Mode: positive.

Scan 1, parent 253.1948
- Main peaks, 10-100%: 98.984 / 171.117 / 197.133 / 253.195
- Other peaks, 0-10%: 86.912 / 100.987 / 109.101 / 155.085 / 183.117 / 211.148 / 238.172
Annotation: Mass differences fit C4H8 to 197.133. Composition C19H25+; not identified further. A better scan would help confirm this. It comes off at 5.3 min.

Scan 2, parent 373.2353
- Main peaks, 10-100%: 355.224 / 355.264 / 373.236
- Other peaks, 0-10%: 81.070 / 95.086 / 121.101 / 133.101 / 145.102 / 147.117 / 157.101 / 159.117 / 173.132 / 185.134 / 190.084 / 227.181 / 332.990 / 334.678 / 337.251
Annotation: Mass differences fit H2O to 355.224. Tentative composition C21H34NaO4+. Another ion of the same compound would help confirm this. It comes off at 5.3 min.

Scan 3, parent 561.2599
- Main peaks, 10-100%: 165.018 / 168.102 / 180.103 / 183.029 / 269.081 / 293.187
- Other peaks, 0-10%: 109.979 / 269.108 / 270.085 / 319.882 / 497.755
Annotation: Formula candidates: C32H37N2O7+ (89% of fragment height). It comes off at 5.5 min.

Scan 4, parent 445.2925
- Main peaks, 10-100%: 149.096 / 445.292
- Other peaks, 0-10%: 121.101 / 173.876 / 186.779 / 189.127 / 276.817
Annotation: [M+Na]+ of C25H42O5; a weak lead is Cholic Acid, Methyl Ester, COC(=O)CCC(C)C1CCC2C3C(O)CC4CC(O)CCC4(C)C3CC(O)C12C or something close to it. Another ion of the same compound would help confirm this. It comes off at 5.5 min.

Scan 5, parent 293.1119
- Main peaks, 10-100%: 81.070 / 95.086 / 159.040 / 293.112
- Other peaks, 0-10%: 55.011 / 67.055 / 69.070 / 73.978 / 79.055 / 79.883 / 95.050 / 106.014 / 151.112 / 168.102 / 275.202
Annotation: Small ions: 151.112 C10H15O+, 95.086 C7H11+, 81.070 C6H9+. Formula candidates: C14H17N2O5+ (80% of fragment height). It comes off at 5.6 min.

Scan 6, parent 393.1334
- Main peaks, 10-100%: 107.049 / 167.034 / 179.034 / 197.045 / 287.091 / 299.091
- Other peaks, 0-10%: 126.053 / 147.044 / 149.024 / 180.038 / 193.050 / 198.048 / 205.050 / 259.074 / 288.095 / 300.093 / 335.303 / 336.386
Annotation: Main product ions: 299.091 C17H15O5+, 287.091 C16H15O5+, 197.045 C9H9O5+, 179.034 C9H7O4+. [M+H]+ of C23H20O6; a weak lead is methylphelligrin A, COc1cc2c(c(O)c1Cc1ccccc1O)C(=O)CC(c1ccc(O)cc1)O2 or something close to it. Class: Diarylheptanoids. It comes off at 5.6 min.
Ranked candidates for C23H20O6 [M+H]+: COc1cc(O)c(Cc2ccccc2O)c(O)c1C(=O)C=Cc1ccc(O)cc1: 0.17; methylphelligrin A, COc1cc2c(c(O)c1Cc1ccccc1O)C(=O)CC(c1ccc(O)cc1)O2: 0.14; Methylphelligrin B, COc1cc(O)c2c(c1Cc1ccccc1O)OC(c1ccc(O)cc1)CC2=O: 0.11; COc1cc(O)c(Cc2ccccc2O)c2c1C(=O)CC(c1ccc(O)cc1)O2 (in silico): 0.10; not listed: 0.48

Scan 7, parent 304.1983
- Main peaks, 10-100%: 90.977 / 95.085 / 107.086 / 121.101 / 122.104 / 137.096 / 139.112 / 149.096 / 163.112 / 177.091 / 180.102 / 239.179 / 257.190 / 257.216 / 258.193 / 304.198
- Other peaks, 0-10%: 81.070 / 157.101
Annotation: Tentative composition C19H27O3+. The selected precursor is its M+1 isotope peak. It comes off at 5.6 min.

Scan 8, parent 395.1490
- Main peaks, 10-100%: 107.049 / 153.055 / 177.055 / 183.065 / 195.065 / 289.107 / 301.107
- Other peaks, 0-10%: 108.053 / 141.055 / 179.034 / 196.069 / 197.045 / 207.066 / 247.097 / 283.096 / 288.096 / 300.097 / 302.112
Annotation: Tentatively COc1cc(O)c(Cc2ccccc2O)c(O)c1C(=O)CCc1ccc(O)cc1 (C23H22O6, [M+H]+). Class: Diarylheptanoids. It comes off at 5.6 min.
Ranked candidates for C23H22O6 [M+H]+: COc1cc(O)c(Cc2ccccc2O)c(O)c1C(=O)CCc1ccc(O)cc1: 0.59; not listed: 0.41

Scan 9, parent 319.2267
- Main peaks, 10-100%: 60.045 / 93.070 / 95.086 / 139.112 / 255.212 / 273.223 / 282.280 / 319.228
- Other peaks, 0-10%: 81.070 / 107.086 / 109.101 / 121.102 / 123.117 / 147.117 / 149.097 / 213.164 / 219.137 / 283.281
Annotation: Mass differences fit CH2O2 to 273.223, CH2O2 + H2O to 255.212. Composition C20H31O3+; not identified further. A better scan would help confirm this. Much of the strong signal is not assigned to this ion. It comes off at 5.6 min.

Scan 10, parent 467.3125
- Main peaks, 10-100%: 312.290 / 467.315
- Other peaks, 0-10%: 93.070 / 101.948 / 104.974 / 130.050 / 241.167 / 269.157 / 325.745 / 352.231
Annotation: Composition C28H44NaO4+; not identified further. Another ion of the same compound would help confirm this. It comes off at 5.7 min.

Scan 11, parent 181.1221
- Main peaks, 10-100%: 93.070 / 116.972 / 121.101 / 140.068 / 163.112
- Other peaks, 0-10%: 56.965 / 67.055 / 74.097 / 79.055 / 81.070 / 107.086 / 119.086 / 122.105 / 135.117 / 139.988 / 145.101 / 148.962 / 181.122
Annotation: Mass differences fit H2O to 163.112, C2H4O2 to 121.101. Main product ions: 163.112 C11H15O+, 121.101 C9H13+, 93.070 C7H9+. Likely formula C11H16O2 ([M+H]+, ion C11H17O2+). It comes off at 5.8 min.

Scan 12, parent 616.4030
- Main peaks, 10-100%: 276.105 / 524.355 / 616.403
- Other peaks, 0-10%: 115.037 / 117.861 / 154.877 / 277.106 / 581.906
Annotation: Formula candidates: C30H59NNaO10+ (77% of fragment height). It comes off at 5.8 min.

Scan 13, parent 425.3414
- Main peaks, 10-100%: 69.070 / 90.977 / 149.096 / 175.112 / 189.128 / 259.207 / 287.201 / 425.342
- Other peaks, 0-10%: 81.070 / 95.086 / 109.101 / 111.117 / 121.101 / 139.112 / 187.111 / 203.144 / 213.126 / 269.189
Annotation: Tentatively alpha-Tocotrienol, CC(C)=CCCC(C)=CCCC(C)=CCCC1(C)CCc2c(C)c(O)c(C)c(C)c2O1 (C29H44O2, [M+H]+). Class: Prenol lipids. It comes off at 5.9 min.
Ranked candidates for C29H44O2 [M+H]+: alpha-Tocotrienol, CC(C)=CCCC(C)=CCCC(C)=CCCC1(C)CCc2c(C)c(O)c(C)c(C)c2O1: 0.62; not listed: 0.38

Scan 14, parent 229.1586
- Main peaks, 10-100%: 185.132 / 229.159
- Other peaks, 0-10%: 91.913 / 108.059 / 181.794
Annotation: Tentative composition C16H21O+. It comes off at 6.0 min.

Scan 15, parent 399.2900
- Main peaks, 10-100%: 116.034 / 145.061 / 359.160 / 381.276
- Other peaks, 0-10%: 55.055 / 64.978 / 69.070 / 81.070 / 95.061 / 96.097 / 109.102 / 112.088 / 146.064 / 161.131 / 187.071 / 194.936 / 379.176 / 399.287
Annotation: Small ions: 145.061 C5H9N2O3+, 116.034 C4H6NO3+. It comes off at 6.0 min.

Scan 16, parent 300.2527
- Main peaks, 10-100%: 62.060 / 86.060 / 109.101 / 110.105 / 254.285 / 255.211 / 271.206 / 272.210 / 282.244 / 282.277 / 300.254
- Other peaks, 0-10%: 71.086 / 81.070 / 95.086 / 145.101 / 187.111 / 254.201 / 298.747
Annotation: Main product ions: 282.244 C17H32NO2+, 109.101 C8H13+, 95.086 C7H11+, 86.060 C4H8NO+, 71.086 C5H11+, 62.060 C2H8NO+. Likely formula C17H33NO3 ([M+H]+, ion C17H34NO3+). It comes off at 6.1 min.
Ranked candidates for C17H33NO3 [M+H]+: CCCCCCCCCCCCC(=O)CC(=O)NCCO (in silico): 0.06; 2-[methyl(tetradecanoyl)amino]acetic acid, CCCCCCCCCCCCCC(=O)N(C)CC(=O)O: 0.03; CCCCC(=O)CCCCCCCCCC(=O)NCCO (in silico): 0.03; not listed: 0.88

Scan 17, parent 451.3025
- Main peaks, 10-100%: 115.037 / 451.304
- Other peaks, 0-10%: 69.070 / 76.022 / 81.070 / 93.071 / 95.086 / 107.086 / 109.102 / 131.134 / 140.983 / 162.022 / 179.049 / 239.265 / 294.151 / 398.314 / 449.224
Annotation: Tentative composition C24H44NaO6+. A better scan would help confirm this. It comes off at 6.2 min.
Ranked candidates for C24H44O6 [M+Na]+: Sorbitan monooleate, CCCCCCCCC=CCCCCCCCC(=O)OCC(O)C1OCC(O)C1O: 0.26; Triheptanoin, CCCCCCC(=O)OCC(COC(=O)CCCCCC)OC(=O)CCCCCC: 0.10; Stearolac, CCCCCCCCCCCCCCCCCC(=O)OC(C)C(=O)OC(C)C(=O)O: 0.04; not listed: 0.60

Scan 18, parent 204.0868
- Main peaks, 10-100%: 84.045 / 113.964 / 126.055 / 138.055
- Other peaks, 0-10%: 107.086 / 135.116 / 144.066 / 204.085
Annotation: Fragment formulas: 144.066 C6H10NO3+, 138.055 C7H8NO2+, 126.055 C6H8NO2+, 84.045 C4H6NO+. Likely N-acetylglucosamine, CC(=O)NC1C(O)OC(CO)C(O)C1O or a close isomer (C8H15NO6, [M+H-H2O]+). Class: Organooxygen compounds. It comes off at 6.5 min.
Ranked candidates for C8H15NO6 [M+H-H2O]+: N-acetylglucosamine, CC(=O)NC1C(O)OC(CO)C(O)C1O: 0.44; N-Acetyl-D-Mannosamine, CC(=O)NC(C=O)C(O)C(O)C(O)CO: 0.05; not listed: 0.51

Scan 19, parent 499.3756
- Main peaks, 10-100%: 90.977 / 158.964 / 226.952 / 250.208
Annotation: Tentative composition C30H52NaO4+. It comes off at 6.6 min.

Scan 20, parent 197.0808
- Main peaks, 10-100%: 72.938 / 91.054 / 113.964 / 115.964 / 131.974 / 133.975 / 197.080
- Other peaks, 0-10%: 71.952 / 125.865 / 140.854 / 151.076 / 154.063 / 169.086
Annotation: Tentative composition C10H13O4+. A better scan would help confirm this. Much of the strong signal is not assigned to this ion. It comes off at 6.6 min.

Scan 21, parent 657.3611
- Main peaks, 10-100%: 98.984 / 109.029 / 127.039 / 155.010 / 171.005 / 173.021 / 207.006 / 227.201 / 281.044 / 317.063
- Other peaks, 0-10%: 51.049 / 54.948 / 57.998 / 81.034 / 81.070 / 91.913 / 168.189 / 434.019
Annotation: Small ions: 109.029 C6H5O2+, 81.070 C6H9+, 81.034 C5H5O+. Formula candidates: C30H58O13P+ (81% of fragment height); C35H54NaO10+ (81% of fragment height). It comes off at 6.7 min.

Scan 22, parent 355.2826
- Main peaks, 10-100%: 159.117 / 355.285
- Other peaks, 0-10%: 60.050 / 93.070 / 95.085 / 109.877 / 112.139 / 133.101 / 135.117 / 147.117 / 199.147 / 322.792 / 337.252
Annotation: Tentative composition C21H39O4+. A better scan would help confirm this. It comes off at 6.7 min.

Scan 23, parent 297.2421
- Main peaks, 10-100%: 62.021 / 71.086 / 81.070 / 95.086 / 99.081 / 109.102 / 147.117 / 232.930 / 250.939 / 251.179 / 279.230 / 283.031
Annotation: Fragments: 147.117 C11H15+, 109.102 C8H13+, 99.081 C6H11O+, 95.086 C7H11+, 81.070 C6H9+, 71.086 C5H11+. Composition C18H33O3+; not identified further. It comes off at 6.8 min.

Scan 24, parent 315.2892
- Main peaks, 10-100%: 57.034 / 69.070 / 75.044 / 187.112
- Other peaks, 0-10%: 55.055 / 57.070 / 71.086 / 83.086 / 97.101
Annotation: Main product ions: 75.044 C3H7O2+, 57.034 C3H5O+. A weak lead: MG O-16:1, C19H38O3, [M+H]+. It comes off at 6.9 min.

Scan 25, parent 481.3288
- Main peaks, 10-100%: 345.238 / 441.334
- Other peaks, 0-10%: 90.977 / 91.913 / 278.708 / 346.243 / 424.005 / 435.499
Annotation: Tentative composition C29H46NaO4+. Another ion of the same compound would help confirm this. It comes off at 6.9 min.

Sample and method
Species: Rattus norvegicus
Mass spectrometer: Q Exactive
Preparation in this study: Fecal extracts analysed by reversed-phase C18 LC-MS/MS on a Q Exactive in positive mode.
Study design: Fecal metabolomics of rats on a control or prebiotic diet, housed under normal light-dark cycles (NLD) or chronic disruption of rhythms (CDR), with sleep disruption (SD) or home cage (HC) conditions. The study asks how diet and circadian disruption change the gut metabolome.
Run details: setting: normal light-dark cycle; material: feces; treatment: prebiotic diet
Project: ONR Primary - Rat - fecal
